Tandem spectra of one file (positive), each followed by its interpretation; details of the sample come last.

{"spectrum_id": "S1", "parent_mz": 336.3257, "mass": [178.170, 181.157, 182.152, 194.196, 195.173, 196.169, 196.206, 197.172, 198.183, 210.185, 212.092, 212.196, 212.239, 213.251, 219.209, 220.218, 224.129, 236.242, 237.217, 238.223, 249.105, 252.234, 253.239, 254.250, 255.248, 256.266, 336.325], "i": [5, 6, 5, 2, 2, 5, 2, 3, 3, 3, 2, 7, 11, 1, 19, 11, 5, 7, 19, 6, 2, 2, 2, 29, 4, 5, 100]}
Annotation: Composition C22H42NO+; not identified further. A better scan would help confirm this. RT 519 s.

{"spectrum_id": "S2", "parent_mz": 310.3102, "mass": [177.090, 177.170, 184.174, 186.183, 198.184, 201.855, 209.071, 212.200, 226.218, 227.048, 227.145, 228.230, 236.883, 247.239, 254.252, 255.259, 256.263, 257.265, 260.254, 268.264, 268.305, 269.269, 310.310], "i": [3, 3, 8, 3, 10, 3, 2, 4, 3, 2, 2, 7, 2, 2, 8, 4, 63, 2, 2, 4, 4, 2, 100], "ion": ["", "", "", "", "C12H24NO+", "", "", "C13H26NO+ loss of C7H14", "", "", "", "", "", "", "", "", "C16H34NO+ loss of C4H6", "", "", "C17H34NO+ loss of C3H6", "", "", "C20H40NO+ (precursor)"]}
Annotation: C20H40NO+; most likely C20H39NO as [M+H]+. No structure assigned. Confidence 0.84. RT 528 s.

{"spectrum_id": "S3", "parent_mz": 964.7564, "mass": [174.093, 181.102, 205.088, 243.139, 248.139, 283.022, 310.328, 311.294, 312.298, 350.279, 356.163, 386.313, 417.144, 433.235, 462.761, 467.379, 549.430, 603.522, 681.572, 682.582, 683.576, 684.477, 688.530, 693.577, 695.582, 703.294, 740.465, 796.498, 857.485, 869.495, 946.726, 946.768, 948.724, 949.752, 962.765, 964.755], "i": [7, 6, 10, 6, 6, 8, 6, 72, 22, 6, 7, 6, 8, 11, 6, 6, 6, 6, 30, 21, 7, 6, 7, 30, 8, 7, 6, 8, 6, 7, 12, 11, 6, 7, 9, 100], "ion": ["", "C14H13+", "C15H11N+•", "", "", "", "", "C20H39O2+", "", "", "", "", "", "", "", "", "C37H57O3+", "", "", "", "", "", "", "C44H78NaO4+", "", "", "", "", "", "", "", "", "C57H99NNaO8+ loss of CH4", "", "", "C58H103NNaO8+ (precursor)"]}
Annotation: Ion formula probably C58H103NNaO8+. This ion alone may not settle the call. Confidence 0.61. RT 531 s.

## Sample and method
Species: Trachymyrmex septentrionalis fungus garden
MS platform: maXis
Study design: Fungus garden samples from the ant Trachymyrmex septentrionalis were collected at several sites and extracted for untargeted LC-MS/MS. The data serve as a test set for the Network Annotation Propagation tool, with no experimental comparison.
Material: fungus garden
Method: C18 reversed phase, ESI, maXis Q-TOF
Extract: dichloromethane/methanol
Project: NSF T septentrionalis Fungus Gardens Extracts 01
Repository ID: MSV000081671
